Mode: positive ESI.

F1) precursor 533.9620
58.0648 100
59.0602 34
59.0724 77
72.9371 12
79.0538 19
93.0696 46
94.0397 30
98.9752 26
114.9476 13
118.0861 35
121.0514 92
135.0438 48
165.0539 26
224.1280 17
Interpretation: By mass alone: 118.0861 C5H12NO2+, 94.0397 C4H4N3+, 93.0696 C7H9+, 59.0602 C2H7N2+, 58.0648 C3H8N+. No confident formula. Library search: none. It comes off at 5 s.

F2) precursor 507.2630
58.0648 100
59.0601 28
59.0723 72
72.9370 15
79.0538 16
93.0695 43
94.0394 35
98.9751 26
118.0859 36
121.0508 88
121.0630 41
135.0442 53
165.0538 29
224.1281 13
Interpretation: By mass alone: 118.0859 C5H12NO2+, 93.0695 C7H9+, 79.0538 C6H7+, 59.0601 C2H7N2+, 58.0648 C3H8N+. No confident formula. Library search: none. It comes off at 5 s.

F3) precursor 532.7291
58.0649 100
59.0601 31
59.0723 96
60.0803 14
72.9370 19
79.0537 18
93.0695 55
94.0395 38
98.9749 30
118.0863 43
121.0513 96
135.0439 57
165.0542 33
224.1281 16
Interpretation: By mass alone: 118.0863 C5H12NO2+, 59.0601 C2H7N2+, 58.0649 C3H8N+. No confident formula. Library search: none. It comes off at 7 s.

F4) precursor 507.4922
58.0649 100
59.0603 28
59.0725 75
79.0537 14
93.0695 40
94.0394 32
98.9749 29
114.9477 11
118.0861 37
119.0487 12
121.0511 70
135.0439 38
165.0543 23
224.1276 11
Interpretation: By mass alone: 118.0861 C5H12NO2+, 93.0695 C7H9+, 59.0603 C2H7N2+, 58.0649 C3H8N+. No confident formula. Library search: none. It comes off at 9 s.

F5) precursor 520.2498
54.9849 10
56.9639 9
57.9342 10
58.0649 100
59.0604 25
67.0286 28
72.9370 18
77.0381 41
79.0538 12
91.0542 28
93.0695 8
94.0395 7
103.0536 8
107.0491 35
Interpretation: By mass alone: 107.0491 C7H7O+, 91.0542 C7H7+, 59.0604 C2H7N2+, 58.0649 C3H8N+. Commonly read as 91.0542 (benzyl or tropylium), though other structures fit. No confident formula. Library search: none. It comes off at 9 s.

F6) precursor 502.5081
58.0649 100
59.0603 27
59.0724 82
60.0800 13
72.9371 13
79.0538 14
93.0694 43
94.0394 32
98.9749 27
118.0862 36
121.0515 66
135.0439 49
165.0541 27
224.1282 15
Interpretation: By mass alone: 118.0862 C5H12NO2+, 59.0603 C2H7N2+, 58.0649 C3H8N+. No confident formula. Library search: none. It comes off at 11 s.

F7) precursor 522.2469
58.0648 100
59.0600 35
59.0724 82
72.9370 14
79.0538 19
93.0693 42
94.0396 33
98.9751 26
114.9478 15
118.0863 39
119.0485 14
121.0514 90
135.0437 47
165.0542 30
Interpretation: By mass alone: 118.0863 C5H12NO2+, 94.0396 C4H4N3+, 59.0600 C2H7N2+, 58.0648 C3H8N+. No confident formula. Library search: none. It comes off at 12 s.

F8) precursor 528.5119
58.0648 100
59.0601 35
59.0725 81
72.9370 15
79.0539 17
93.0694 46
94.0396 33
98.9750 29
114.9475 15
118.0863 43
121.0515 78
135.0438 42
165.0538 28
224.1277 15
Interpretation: By mass alone: 118.0863 C5H12NO2+, 94.0396 C4H4N3+, 79.0539 C6H7+, 59.0601 C2H7N2+, 58.0648 C3H8N+. No confident formula. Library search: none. It comes off at 12 s.

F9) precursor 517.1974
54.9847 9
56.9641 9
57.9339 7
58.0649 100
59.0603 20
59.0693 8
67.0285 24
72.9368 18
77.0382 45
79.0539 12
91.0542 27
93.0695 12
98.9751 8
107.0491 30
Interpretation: By mass alone: 107.0491 C7H7O+, 91.0542 C7H7+, 79.0539 C6H7+, 59.0603 C2H7N2+, 58.0649 C3H8N+. Commonly read as 91.0542 (benzyl or tropylium), though other structures fit. No confident formula. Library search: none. It comes off at 13 s.

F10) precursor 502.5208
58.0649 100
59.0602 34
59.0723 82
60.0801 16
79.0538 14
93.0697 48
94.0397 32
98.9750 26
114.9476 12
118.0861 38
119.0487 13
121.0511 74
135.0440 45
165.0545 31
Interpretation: By mass alone: 118.0861 C5H12NO2+, 94.0397 C4H4N3+, 93.0697 C7H9+, 59.0602 C2H7N2+, 58.0649 C3H8N+. No confident formula. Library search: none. It comes off at 14 s.

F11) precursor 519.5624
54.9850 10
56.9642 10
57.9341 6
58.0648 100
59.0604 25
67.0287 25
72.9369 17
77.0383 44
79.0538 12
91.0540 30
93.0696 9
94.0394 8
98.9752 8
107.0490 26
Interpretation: By mass alone: 107.0490 C7H7O+, 93.0696 C7H9+, 91.0540 C7H7+, 77.0383 C6H5+, 67.0287 C3H3N2+, 59.0604 C2H7N2+, 58.0648 C3H8N+. Commonly read as 91.0540 (benzyl or tropylium), though other structures fit. No confident formula. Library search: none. It comes off at 14 s.

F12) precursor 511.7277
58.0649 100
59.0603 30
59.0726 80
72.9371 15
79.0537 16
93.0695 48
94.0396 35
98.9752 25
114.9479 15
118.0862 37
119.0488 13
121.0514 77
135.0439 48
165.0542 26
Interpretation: By mass alone: 119.0488 C8H7O+, 118.0862 C5H12NO2+, 94.0396 C4H4N3+, 93.0695 C7H9+, 59.0603 C2H7N2+, 58.0649 C3H8N+. No confident formula. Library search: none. It comes off at 16 s.

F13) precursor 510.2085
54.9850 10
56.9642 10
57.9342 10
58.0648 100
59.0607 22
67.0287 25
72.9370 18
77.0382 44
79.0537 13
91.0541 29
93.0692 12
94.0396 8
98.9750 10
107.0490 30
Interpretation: By mass alone: 107.0490 C7H7O+, 91.0541 C7H7+, 67.0287 C3H3N2+, 59.0607 C2H7N2+, 58.0648 C3H8N+. Commonly read as 91.0541 (benzyl or tropylium), though other structures fit. No confident formula. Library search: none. It comes off at 17 s.

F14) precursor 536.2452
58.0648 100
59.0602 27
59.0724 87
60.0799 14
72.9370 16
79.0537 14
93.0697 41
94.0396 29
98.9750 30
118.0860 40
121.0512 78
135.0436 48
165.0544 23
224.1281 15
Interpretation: By mass alone: 118.0860 C5H12NO2+, 94.0396 C4H4N3+, 93.0697 C7H9+, 59.0602 C2H7N2+, 58.0648 C3H8N+. No confident formula. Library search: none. It comes off at 19 s.

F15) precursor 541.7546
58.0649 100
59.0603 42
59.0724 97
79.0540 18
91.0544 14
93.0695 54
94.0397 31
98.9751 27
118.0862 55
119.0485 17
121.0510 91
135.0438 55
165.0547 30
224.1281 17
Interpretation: By mass alone: 118.0862 C5H12NO2+, 94.0397 C4H4N3+, 93.0695 C7H9+, 91.0544 C7H7+, 79.0540 C6H7+, 59.0603 C2H7N2+, 58.0649 C3H8N+. No confident formula. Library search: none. It comes off at 20 s.

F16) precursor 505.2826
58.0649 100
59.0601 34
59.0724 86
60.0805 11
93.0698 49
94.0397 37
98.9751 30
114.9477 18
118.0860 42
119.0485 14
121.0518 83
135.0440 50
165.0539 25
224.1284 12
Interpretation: By mass alone: 118.0860 C5H12NO2+, 94.0397 C4H4N3+, 93.0698 C7H9+, 60.0805 C3H10N+, 59.0601 C2H7N2+, 58.0649 C3H8N+. No confident formula. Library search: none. It comes off at 21 s.

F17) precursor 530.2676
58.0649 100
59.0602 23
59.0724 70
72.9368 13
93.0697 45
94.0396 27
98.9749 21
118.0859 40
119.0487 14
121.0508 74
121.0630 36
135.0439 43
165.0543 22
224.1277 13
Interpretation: By mass alone: 94.0396 C4H4N3+, 93.0697 C7H9+, 59.0602 C2H7N2+, 58.0649 C3H8N+. No confident formula. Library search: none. It comes off at 22 s.

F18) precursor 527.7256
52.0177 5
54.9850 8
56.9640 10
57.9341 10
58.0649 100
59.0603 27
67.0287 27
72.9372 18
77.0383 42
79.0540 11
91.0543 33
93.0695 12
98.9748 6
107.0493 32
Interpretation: By mass alone: 107.0493 C7H7O+, 91.0543 C7H7+, 79.0540 C6H7+, 77.0383 C6H5+, 67.0287 C3H3N2+, 59.0603 C2H7N2+, 58.0649 C3H8N+. Commonly read as 91.0543 (benzyl or tropylium), though other structures fit. No confident formula. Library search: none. It comes off at 24 s.

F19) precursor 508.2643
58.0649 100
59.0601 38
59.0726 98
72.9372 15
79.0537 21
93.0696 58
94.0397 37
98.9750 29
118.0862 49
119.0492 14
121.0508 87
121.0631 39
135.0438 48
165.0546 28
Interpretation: By mass alone: 118.0862 C5H12NO2+, 94.0397 C4H4N3+, 93.0696 C7H9+, 59.0601 C2H7N2+, 58.0649 C3H8N+. No confident formula. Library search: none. It comes off at 25 s.

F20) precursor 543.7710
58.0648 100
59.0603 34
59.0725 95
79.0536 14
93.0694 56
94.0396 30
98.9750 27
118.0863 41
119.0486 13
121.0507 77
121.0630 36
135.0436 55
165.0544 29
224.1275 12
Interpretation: By mass alone: 118.0863 C5H12NO2+, 94.0396 C4H4N3+, 59.0603 C2H7N2+, 58.0648 C3H8N+. No confident formula. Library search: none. It comes off at 31 s.

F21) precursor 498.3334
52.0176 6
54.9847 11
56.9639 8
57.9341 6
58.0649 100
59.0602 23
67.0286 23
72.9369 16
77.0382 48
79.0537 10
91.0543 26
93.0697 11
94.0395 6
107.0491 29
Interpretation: By mass alone: 107.0491 C7H7O+, 93.0697 C7H9+, 91.0543 C7H7+, 77.0382 C6H5+, 59.0602 C2H7N2+, 58.0649 C3H8N+. Commonly read as 91.0543 (benzyl or tropylium), though other structures fit. No confident formula. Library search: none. It comes off at 31 s.

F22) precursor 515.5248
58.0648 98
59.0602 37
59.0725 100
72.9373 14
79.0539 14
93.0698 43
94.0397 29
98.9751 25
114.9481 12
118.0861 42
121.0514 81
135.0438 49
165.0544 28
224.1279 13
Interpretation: By mass alone: 118.0861 C5H12NO2+, 94.0397 C4H4N3+, 93.0698 C7H9+, 79.0539 C6H7+, 59.0602 C2H7N2+, 58.0648 C3H8N+. No confident formula. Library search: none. It comes off at 32 s.

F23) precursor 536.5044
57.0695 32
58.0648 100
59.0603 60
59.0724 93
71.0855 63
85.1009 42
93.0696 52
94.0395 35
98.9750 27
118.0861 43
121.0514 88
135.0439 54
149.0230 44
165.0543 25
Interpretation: By mass alone: 149.0230 C8H5O3+, 118.0861 C5H12NO2+, 93.0696 C7H9+, 85.1009 C6H13+, 71.0855 C5H11+, 59.0603 C2H7N2+, 58.0648 C3H8N+, 57.0695 C4H9+. Commonly read as 149.0230 (phthalate), though other structures fit. No confident formula. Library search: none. It comes off at 33 s.

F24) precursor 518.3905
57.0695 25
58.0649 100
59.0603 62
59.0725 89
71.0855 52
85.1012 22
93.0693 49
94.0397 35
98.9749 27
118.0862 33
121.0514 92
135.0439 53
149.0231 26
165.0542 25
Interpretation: By mass alone: 149.0231 C8H5O3+, 118.0862 C5H12NO2+, 94.0397 C4H4N3+, 85.1012 C6H13+, 71.0855 C5H11+, 59.0603 C2H7N2+, 58.0649 C3H8N+, 57.0695 C4H9+. Commonly read as 149.0231 (phthalate), though other structures fit. No confident formula. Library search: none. It comes off at 35 s.

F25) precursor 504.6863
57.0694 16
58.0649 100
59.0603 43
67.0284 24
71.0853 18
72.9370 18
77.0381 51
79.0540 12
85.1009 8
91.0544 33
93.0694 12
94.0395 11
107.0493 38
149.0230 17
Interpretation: By mass alone: 149.0230 C8H5O3+, 107.0493 C7H7O+, 91.0544 C7H7+, 85.1009 C6H13+, 79.0540 C6H7+, 71.0853 C5H11+, 59.0603 C2H7N2+, 58.0649 C3H8N+. Commonly read as 149.0230 (phthalate), 91.0544 (benzyl or tropylium), though other structures fit. No confident formula. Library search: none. It comes off at 35 s.

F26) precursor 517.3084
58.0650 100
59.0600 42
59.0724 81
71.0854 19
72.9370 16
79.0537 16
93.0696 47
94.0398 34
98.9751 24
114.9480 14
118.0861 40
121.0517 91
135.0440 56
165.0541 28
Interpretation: By mass alone: 118.0861 C5H12NO2+, 94.0398 C4H4N3+, 93.0696 C7H9+, 71.0854 C5H11+, 59.0600 C2H7N2+, 58.0650 C3H8N+. No confident formula. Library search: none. It comes off at 36 s.

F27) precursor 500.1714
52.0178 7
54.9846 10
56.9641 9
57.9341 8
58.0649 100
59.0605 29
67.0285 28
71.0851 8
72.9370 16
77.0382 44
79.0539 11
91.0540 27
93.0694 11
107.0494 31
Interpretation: By mass alone: 107.0494 C7H7O+, 91.0540 C7H7+, 79.0539 C6H7+, 77.0382 C6H5+, 59.0605 C2H7N2+, 58.0649 C3H8N+, 52.0178 C3H2N+. Commonly read as 91.0540 (benzyl or tropylium), though other structures fit. Ranked ion formulas (unconfirmed): C30H22N5O3+, score 0.09. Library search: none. It comes off at 37 s.

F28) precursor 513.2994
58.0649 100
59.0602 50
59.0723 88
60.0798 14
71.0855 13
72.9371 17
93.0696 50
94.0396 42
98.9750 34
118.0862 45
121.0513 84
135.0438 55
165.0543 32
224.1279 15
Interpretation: By mass alone: 118.0862 C5H12NO2+, 94.0396 C4H4N3+, 93.0696 C7H9+, 71.0855 C5H11+, 59.0602 C2H7N2+, 58.0649 C3H8N+. No confident formula. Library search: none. It comes off at 37 s.

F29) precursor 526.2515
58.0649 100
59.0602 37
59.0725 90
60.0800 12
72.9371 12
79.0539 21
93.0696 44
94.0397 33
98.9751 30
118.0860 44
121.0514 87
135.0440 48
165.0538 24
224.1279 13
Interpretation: By mass alone: 118.0860 C5H12NO2+, 94.0397 C4H4N3+, 93.0696 C7H9+, 79.0539 C6H7+, 59.0602 C2H7N2+, 58.0649 C3H8N+. No confident formula. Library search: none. It comes off at 38 s.

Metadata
Study organism: Water
Study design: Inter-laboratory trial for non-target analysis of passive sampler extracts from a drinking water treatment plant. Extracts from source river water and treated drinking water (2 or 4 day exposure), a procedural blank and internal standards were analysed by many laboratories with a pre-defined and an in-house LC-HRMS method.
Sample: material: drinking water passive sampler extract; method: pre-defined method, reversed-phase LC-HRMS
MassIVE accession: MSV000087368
